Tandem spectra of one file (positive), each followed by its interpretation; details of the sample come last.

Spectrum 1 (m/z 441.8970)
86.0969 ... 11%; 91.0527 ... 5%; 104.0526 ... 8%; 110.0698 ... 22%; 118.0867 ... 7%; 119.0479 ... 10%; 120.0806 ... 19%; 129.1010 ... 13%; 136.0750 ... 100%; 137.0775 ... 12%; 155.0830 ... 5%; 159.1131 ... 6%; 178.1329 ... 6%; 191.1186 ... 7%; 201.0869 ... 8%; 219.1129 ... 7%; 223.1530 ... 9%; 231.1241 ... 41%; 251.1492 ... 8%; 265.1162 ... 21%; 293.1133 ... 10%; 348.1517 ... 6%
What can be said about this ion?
Fragments with one fitting formula: 136.0750 C8H10NO+, 120.0806 C8H10N+. Often a marker: 136.0750 (tyrosine immonium), 120.0806 (phenylalanine immonium); isomers are possible. RT 4.0 min.

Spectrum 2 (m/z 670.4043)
86.0986 ... 2%; 112.1113 ... 2%; 120.0832 ... 2%; 136.0767 ... 2%; 147.0439 ... 10% C9H7O2+; 187.0753 ... 8% C12H11O2+; 188.1640 ... 7% C10H22NO2+; 205.0857 ... 56% C12H13O3+; 206.0936 ... 6% C12H14O3+•; 262.1433 ... 12% C15H20NO3+; 263.1368 ... 5%; 276.1568 ... 2%; 333.2190 ... 34%; 334.2191 ... 7%; 448.3156 ... 8% C25H42N3O4+; 537.3003 ... 12% C36H41O4+; 538.2992 ... 5%; 622.0269 ... 15%; 623.0398 ... 6%; 652.3926 ... 3% C37H54N3O7+ loss of H2O; 653.4026 ... 2%; 670.4070 ... 100% C37H56N3O8+ precursor
Which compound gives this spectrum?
Tentative composition C37H56N3O8+. Confidence 0.59. RT 4.4 min.

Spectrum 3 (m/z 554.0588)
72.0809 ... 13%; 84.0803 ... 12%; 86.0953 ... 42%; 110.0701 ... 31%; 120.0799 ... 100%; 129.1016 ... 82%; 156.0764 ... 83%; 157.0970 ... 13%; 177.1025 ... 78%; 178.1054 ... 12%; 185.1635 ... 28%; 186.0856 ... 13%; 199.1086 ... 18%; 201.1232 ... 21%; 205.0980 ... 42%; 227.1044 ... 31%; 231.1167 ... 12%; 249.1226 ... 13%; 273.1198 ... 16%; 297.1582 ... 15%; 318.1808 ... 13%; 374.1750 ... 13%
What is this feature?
Fragments with one fitting formula: 157.0970 C7H13N2O2+, 156.0764 C6H10N3O2+, 129.1016 C6H13N2O+, 120.0799 C8H10N+, 84.0803 C5H10N+, 72.0809 C4H10N+. Often a marker: 120.0799 (phenylalanine immonium); isomers are possible. RT 4.4 min.

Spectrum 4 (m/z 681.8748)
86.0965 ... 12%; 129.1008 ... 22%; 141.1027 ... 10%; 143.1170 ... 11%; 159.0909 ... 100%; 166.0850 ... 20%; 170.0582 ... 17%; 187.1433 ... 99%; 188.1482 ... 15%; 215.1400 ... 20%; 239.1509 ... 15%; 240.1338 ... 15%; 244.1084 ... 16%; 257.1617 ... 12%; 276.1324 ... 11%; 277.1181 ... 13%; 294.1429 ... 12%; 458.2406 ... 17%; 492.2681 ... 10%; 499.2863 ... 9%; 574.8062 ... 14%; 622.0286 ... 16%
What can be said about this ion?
Fragments with one fitting formula: 159.0909 C10H11N2+, 86.0965 C5H12N+. Often a marker: 159.0909 (tryptophan immonium); isomers are possible. RT 4.5 min.

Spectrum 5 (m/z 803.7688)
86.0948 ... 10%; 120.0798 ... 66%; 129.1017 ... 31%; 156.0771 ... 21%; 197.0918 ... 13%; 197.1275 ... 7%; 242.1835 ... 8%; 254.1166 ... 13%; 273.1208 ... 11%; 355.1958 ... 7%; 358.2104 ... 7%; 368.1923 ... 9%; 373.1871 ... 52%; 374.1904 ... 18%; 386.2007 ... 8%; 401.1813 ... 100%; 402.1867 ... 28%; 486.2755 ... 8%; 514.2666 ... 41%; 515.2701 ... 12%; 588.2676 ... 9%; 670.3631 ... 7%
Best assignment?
Fragments with one fitting formula: 129.1017 C6H13N2O+, 120.0798 C8H10N+. Often a marker: 120.0798 (phenylalanine immonium); isomers are possible. RT 4.7 min.

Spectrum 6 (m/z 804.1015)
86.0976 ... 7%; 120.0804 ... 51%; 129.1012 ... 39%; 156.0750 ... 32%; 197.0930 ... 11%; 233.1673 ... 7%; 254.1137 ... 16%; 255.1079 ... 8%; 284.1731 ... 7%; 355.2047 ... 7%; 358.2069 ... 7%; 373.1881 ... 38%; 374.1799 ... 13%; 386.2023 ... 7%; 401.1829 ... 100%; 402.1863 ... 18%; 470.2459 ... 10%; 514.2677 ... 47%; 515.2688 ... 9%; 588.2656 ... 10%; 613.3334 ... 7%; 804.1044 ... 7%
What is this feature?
Fragments with one fitting formula: 120.0804 C8H10N+. Often a marker: 120.0804 (phenylalanine immonium); isomers are possible. RT 4.8 min.

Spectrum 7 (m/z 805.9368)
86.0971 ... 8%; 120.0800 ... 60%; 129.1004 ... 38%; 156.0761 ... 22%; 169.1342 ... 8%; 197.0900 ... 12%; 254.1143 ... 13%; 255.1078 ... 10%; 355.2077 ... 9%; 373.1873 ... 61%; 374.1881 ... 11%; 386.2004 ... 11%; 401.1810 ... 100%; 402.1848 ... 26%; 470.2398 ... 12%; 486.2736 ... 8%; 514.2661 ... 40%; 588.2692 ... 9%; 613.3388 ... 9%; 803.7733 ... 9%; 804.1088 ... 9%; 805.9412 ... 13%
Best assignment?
Fragments with one fitting formula: 156.0761 C6H10N3O2+, 120.0800 C8H10N+. Often a marker: 120.0800 (phenylalanine immonium); isomers are possible. RT 4.8 min.

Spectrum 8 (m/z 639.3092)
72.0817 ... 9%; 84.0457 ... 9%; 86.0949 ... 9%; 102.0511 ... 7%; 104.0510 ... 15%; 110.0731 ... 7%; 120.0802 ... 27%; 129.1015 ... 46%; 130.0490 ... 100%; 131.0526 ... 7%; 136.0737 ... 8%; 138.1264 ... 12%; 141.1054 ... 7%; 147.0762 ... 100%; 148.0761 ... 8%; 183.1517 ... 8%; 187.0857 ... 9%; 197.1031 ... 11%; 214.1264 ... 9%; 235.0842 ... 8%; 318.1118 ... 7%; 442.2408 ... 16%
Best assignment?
Fragments with one fitting formula: 147.0762 C5H11N2O3+, 130.0490 C5H8NO3+, 120.0802 C8H10N+. Often a marker: 120.0802 (phenylalanine immonium); isomers are possible. RT 4.9 min.

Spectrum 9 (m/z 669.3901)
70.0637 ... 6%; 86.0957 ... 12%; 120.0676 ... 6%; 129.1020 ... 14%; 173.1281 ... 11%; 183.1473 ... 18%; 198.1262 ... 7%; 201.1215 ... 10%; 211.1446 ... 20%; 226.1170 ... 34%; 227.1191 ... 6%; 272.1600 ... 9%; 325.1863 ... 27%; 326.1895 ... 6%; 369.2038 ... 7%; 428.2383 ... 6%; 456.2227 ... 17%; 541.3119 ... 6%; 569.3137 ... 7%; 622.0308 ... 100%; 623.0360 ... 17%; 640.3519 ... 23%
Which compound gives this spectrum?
Fragments with one fitting formula: 173.1281 C8H17N2O2+, 129.1020 C6H13N2O+, 86.0957 C5H12N+. RT 5.5 min.

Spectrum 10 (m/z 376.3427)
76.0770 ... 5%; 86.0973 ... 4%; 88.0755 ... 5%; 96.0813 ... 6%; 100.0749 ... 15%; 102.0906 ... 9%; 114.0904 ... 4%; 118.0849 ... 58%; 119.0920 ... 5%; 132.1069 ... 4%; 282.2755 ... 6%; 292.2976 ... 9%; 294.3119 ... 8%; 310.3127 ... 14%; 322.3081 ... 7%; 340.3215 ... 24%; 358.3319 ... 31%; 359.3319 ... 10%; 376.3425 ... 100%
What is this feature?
Neutral losses: H2O to 358.3319. Fragments with one fitting formula: 88.0755 C4H10NO+. RT 6.6 min.

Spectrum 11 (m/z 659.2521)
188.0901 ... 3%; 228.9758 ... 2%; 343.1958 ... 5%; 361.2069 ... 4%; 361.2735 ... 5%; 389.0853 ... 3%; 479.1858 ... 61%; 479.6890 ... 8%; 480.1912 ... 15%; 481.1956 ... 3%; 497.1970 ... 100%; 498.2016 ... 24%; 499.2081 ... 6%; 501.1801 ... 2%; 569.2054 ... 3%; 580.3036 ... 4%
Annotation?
Neutral losses: C6H10O5 to 497.1970, C6H12O6 to 479.1858. RT 6.6 min.

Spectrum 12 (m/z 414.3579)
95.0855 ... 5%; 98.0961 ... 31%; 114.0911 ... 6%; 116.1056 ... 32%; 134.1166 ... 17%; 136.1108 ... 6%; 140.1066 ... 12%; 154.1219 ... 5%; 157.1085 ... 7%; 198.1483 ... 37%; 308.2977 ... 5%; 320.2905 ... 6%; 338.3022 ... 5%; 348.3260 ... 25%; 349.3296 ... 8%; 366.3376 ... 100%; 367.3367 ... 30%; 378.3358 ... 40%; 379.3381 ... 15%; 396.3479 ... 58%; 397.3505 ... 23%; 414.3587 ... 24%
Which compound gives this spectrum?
Ion formula C24H48NO4+; adduct and structure open. RT 6.7 min.

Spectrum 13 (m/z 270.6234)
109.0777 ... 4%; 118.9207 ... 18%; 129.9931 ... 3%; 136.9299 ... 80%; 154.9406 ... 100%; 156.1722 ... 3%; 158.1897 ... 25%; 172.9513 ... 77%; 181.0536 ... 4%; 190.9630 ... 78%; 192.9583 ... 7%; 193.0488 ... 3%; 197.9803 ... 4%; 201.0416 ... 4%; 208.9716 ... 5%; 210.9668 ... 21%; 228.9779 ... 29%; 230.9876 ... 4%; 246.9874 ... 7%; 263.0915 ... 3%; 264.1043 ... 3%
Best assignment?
Likely inorganic or metal-containing ion. Confidence 0.80. RT 6.7 min.

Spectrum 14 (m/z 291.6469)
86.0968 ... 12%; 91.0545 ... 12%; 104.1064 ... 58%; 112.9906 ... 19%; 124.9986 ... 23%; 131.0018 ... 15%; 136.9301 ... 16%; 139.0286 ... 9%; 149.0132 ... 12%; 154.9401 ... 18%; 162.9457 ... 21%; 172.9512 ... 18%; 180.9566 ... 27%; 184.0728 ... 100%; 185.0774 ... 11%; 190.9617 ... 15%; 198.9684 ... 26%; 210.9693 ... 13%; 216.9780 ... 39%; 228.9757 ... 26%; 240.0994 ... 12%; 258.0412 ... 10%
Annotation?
Fragments with one fitting formula: 91.0545 C7H7+, 86.0968 C5H12N+. RT 6.9 min.

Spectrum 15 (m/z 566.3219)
86.0963 ... 6% C5H12N+; 104.1067 ... 55% C5H14NO+; 105.1098 ... 2%; 124.9984 ... 6%; 146.9805 ... 15% C2H5NaO4P+; 184.0729 ... 89%; 185.0772 ... 3%; 240.0984 ... 4%; 343.1958 ... 4%; 361.2039 ... 3%; 361.2737 ... 5% C23H37O3+; 362.2769 ... 2%; 383.2577 ... 3%; 497.1957 ... 6%; 505.2016 ... 2%; 507.2479 ... 100% C25H41NaO7P+ loss of C3H9N; 508.2517 ... 30%; 509.2557 ... 5%; 526.3284 ... 5% C28H49NO6P+ loss of HNaO; 550.3332 ... 4%; 563.3141 ... 3%; 566.3212 ... 12% C28H50NNaO7P+ precursor
What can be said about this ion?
Tentatively the lipid LPC 20:4 (C28H50NO7P, [M+Na]+). Confidence 0.57. RT 6.9 min.

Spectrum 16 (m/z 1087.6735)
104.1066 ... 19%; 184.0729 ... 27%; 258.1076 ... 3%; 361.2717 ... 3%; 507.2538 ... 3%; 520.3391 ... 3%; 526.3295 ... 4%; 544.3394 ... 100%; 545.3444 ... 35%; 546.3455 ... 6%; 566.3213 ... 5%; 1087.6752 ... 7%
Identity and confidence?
Ion formula C56H101N2O14P2+; adduct and structure open. Much of the strong signal is not assigned to this ion. RT 6.9 min.

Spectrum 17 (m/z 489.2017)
119.0850 ... 1%; 121.0633 ... 1%; 125.0572 ... 1%; 133.0636 ... 1% C9H9O+; 145.0646 ... 1% C10H9O+; 147.0796 ... 4% C10H11O+; 148.0818 ... 1%; 163.0782 ... 1%; 183.0391 ... 4%; 184.0446 ... 1%; 201.0486 ... 1%; 396.1880 ... 1%; 397.1998 ... 1%; 453.2245 ... 18% C25H34NaO6+ loss of HCl; 454.2275 ... 6%; 455.2406 ... 1%; 489.2017 ... 100% C25H35ClNaO6+ precursor
What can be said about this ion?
Tentative composition C25H35ClNaO6+. Confidence 0.70. RT 6.9 min.

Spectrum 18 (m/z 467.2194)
101.0583 ... 6%; 107.0495 ... 15% C7H7O+; 109.0645 ... 4% C7H9O+; 117.0694 ... 7% C9H9+; 119.0849 ... 20% C9H11+; 132.0574 ... 4%; 133.0636 ... 17% C9H9O+; 135.0787 ... 13%; 145.0637 ... 31% C10H9O+; 147.0807 ... 100% C10H11O+; 148.0849 ... 8%; 149.0629 ... 4%; 149.0957 ... 4% C10H13O+; 155.0457 ... 3%; 161.0950 ... 4% C11H13O+; 163.0778 ... 6%; 181.0413 ... 35% C10H10ClO+; 182.0431 ... 6%; 183.0390 ... 9%; 184.0716 ... 4%; 199.0518 ... 23% C10H12ClO2+; 201.0487 ... 5%
What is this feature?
Tentative composition C25H36ClO6+. This ion alone may not settle the call. Confidence 0.69. RT 6.9 min.

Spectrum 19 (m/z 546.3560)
86.0960 ... 3%; 104.1065 ... 20% C5H14NO+; 124.9994 ... 5% C2H6O4P+; 146.9813 ... 2%; 184.0730 ... 100% C5H15NO4P+; 185.0763 ... 7%; 258.1094 ... 4%; 339.2895 ... 3%; 363.2888 ... 2%; 485.2656 ... 2%; 528.3448 ... 5% C28H51NO6P+ loss of H2O; 546.3557 ... 25% C28H53NO7P+ precursor
Identity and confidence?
Probably LPC 20:3, C28H52NO7P, as [M+H]+. Confidence 0.73. RT 7.1 min.

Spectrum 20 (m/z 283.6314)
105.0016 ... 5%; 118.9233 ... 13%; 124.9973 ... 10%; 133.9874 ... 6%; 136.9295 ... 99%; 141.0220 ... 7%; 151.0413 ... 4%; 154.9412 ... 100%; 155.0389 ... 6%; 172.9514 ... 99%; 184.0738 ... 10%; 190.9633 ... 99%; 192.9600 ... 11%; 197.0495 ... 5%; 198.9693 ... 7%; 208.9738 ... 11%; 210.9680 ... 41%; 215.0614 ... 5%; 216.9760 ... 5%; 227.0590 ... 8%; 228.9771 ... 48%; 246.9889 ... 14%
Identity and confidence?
Likely inorganic or metal-containing ion. Confidence 0.80. RT 7.1 min.

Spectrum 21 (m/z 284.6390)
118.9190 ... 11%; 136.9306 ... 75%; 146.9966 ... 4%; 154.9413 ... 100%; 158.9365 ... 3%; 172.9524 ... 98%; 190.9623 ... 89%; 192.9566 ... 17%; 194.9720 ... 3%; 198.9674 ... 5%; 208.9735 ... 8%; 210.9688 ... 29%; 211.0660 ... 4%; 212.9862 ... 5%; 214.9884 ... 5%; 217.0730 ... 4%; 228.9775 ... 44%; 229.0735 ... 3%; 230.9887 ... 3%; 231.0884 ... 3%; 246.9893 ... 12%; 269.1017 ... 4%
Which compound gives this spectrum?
Likely inorganic or metal-containing ion. Confidence 0.80. RT 7.3 min.

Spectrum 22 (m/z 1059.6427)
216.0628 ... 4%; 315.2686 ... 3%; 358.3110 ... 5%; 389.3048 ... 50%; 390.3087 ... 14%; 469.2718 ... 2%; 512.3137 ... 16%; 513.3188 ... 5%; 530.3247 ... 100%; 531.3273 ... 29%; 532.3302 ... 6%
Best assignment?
Ion formula C54H97N2O14P2+; adduct and structure open. This ion alone may not settle the call. Much of the strong signal is not assigned to this ion. RT 7.3 min.

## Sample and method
Source given for the study: food metagenome
MS platform: maXis
This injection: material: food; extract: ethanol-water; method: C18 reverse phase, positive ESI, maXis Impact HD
Data set: GFOP - Food - Plate1-26;28
